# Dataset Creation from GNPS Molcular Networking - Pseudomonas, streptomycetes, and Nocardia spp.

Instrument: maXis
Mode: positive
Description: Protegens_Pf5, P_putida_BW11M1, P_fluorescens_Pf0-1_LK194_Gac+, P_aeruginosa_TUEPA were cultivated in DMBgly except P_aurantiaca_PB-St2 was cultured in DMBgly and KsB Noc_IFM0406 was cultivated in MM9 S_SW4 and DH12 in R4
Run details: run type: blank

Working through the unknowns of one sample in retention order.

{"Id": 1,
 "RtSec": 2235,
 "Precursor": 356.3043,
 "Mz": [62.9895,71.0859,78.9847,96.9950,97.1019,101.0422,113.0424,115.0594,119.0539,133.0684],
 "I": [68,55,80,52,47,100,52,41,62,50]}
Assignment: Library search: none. No confident formula. Small ions: 97.1019 C7H13+, 71.0859 C5H11+.

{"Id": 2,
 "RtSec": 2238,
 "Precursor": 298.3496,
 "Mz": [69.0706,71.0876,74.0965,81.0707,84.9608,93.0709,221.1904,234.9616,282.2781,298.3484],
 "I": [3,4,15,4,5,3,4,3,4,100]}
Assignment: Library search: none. No confident formula. Small ions: 93.0709 C7H9+, 81.0707 C6H9+, 74.0965 C4H12N+, 69.0706 C5H9+.

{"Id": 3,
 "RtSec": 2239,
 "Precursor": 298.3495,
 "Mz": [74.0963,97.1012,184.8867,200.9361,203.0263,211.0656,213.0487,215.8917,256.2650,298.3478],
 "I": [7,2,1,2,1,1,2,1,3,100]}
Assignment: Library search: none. No confident formula. Small ions: 97.1012 C7H13+, 74.0963 C4H12N+.

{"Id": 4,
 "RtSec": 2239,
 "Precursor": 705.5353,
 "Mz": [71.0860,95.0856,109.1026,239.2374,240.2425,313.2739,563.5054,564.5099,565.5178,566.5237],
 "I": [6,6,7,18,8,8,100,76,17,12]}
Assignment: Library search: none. No confident formula. Small ions: 95.0856 C7H11+, 71.0860 C5H11+.

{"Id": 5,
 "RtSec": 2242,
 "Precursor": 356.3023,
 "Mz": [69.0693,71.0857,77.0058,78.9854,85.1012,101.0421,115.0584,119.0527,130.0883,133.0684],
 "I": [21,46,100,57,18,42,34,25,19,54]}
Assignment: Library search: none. No confident formula. Small ions: 85.1012 C6H13+, 71.0857 C5H11+, 69.0693 C5H9+.

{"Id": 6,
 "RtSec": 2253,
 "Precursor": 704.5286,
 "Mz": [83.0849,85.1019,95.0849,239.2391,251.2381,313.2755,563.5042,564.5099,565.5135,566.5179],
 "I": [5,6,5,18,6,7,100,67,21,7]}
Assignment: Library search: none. No confident formula. Small ions: 95.0849 C7H11+, 85.1019 C6H13+.

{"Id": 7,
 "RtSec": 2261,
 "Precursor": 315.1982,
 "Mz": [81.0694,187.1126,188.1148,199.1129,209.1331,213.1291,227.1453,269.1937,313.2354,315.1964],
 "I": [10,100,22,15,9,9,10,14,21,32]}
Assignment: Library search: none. No confident formula. Precursor loses CH2O2 to 269.1937. Small ions: 81.0694 C6H9+.

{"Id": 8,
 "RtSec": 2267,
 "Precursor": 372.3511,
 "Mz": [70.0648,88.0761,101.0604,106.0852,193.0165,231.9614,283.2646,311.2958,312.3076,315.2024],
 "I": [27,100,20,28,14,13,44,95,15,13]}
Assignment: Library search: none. No confident formula. Small ions: 101.0604 C5H9O2+, 88.0761 C4H10NO+, 70.0648 C4H8N+. Often a marker: 70.0648 (proline immonium); isomers are possible.

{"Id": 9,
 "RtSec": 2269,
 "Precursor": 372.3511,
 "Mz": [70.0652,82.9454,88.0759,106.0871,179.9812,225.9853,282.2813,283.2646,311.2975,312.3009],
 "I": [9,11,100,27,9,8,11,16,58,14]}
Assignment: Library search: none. No confident formula. Small ions: 106.0871 C4H12NO2+, 88.0759 C4H10NO+, 70.0652 C4H8N+.

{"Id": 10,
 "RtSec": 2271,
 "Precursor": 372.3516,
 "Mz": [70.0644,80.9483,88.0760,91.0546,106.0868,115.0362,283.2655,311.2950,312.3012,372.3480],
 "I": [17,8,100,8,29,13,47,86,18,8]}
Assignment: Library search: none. No confident formula. Small ions: 106.0868 C4H12NO2+, 91.0546 C7H7+, 88.0760 C4H10NO+, 70.0644 C4H8N+. Often a marker: 70.0644 (proline immonium); isomers are possible.

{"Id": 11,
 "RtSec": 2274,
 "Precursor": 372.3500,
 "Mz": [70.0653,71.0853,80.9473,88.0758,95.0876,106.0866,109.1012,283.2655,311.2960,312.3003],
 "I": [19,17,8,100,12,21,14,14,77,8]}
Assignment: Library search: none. No confident formula. Small ions: 109.1012 C8H13+, 106.0866 C4H12NO2+, 88.0758 C4H10NO+, 71.0853 C5H11+, 70.0653 C4H8N+. Often a marker: 70.0653 (proline immonium); isomers are possible.

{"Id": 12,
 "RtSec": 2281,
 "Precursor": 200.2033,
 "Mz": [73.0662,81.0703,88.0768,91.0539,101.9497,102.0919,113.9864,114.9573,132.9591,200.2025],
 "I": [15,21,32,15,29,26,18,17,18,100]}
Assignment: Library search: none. No confident formula. Small ions: 102.0919 C5H12NO+, 88.0768 C4H10NO+.

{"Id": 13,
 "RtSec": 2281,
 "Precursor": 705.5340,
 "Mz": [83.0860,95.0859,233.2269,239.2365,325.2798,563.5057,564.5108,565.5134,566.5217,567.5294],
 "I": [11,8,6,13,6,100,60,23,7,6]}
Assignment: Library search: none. No confident formula. Small ions: 95.0859 C7H11+, 83.0860 C6H11+.

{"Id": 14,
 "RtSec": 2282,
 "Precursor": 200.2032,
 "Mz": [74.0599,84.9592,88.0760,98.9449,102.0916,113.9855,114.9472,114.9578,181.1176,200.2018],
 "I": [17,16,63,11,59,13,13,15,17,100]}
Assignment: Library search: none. No confident formula. Small ions: 88.0760 C4H10NO+.

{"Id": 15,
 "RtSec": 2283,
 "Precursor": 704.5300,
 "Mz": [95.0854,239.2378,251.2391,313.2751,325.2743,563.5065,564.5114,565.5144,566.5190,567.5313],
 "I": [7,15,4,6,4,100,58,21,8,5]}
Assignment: Tentative composition C38H74NO10+. The call may need more than this one scan.

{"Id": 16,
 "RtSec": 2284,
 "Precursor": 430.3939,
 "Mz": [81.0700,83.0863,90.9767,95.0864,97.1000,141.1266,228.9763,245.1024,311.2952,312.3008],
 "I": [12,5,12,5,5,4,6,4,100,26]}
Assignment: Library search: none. No confident formula. Small ions: 95.0864 C7H11+, 81.0700 C6H9+.

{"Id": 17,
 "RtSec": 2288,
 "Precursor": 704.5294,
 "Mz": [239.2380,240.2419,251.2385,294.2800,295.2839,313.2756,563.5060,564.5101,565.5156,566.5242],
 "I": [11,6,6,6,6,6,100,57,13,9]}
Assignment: Tentative composition C38H74NO10+. The call may need more than this one scan.

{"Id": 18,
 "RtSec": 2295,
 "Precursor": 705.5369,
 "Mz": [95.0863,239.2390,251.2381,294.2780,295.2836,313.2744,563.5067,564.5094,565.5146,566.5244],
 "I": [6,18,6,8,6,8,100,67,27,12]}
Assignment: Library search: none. No confident formula. Small ions: 95.0863 C7H11+.

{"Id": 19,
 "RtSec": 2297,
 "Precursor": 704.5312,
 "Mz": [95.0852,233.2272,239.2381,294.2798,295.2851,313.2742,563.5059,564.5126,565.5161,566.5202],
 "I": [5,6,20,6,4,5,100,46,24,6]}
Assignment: Tentative composition C38H74NO10+. The call may need more than this one scan.

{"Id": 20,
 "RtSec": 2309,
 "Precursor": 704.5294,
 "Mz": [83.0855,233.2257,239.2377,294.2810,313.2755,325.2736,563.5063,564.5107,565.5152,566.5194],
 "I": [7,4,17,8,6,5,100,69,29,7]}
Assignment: Tentative composition C38H74NO10+. The call may need more than this one scan.

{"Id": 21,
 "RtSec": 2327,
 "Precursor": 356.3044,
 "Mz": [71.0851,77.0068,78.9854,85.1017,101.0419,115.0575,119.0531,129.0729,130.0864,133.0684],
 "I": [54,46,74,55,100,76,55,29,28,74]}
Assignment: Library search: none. No confident formula. Small ions: 85.1017 C6H13+, 71.0851 C5H11+.

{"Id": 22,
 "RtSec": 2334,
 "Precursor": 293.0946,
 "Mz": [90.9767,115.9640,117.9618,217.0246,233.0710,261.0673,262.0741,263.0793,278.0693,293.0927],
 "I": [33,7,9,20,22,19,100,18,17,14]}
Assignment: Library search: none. No confident formula.

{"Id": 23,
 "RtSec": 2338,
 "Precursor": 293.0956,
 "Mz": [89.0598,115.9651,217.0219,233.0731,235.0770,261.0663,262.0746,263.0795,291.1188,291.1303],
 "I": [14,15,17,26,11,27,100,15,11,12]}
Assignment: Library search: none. No confident formula. Small ions: 89.0598 C4H9O2+.

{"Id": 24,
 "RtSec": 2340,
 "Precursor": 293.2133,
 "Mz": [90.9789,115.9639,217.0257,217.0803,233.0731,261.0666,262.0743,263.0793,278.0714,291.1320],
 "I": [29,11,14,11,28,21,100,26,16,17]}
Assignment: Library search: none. No confident formula.

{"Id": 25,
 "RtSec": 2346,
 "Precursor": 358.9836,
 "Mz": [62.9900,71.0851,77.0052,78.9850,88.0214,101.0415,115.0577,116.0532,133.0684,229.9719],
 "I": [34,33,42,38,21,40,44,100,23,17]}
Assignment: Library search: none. No confident formula. Small ions: 71.0851 C5H11+.

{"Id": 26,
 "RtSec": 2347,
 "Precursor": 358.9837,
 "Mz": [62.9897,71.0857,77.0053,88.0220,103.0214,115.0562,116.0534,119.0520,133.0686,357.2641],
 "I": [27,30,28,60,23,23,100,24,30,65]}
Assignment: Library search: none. No confident formula. Small ions: 71.0857 C5H11+.

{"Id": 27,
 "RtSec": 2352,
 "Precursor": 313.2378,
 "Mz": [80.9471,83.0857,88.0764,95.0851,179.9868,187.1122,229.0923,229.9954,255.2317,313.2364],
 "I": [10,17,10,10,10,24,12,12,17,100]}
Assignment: Tentative composition C18H33O4+. The call may need more than this one scan.

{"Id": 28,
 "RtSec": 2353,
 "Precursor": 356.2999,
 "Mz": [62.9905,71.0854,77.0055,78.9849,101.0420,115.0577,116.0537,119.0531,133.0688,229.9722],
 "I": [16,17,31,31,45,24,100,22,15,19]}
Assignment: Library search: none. Tentative formulas, best first: C21H42NOS+ 0.32. Small ions: 71.0854 C5H11+.

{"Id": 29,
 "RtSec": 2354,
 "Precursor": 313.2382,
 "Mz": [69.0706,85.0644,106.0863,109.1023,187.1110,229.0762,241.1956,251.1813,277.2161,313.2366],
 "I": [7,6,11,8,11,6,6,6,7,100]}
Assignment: Tentative composition C18H33O4+. The call may need more than this one scan.

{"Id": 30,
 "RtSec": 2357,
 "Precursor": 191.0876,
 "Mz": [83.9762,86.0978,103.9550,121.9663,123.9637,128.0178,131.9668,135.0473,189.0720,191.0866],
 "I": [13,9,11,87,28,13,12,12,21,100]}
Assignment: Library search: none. No confident formula.
